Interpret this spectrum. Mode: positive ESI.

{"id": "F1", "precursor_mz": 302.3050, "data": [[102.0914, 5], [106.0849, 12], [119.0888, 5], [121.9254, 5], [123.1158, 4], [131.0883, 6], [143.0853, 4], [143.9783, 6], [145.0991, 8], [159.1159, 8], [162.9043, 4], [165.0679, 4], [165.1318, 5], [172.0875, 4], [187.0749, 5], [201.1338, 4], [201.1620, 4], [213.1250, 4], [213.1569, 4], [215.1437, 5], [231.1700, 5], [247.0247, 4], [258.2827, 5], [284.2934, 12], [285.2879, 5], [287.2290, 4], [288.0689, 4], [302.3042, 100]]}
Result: Tentative composition C18H40NO2+. RT = 10.2 min

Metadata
MS platform: maXis
Sample: run type: blank
Dataset: Cave Bacteria Metabolic Profiling
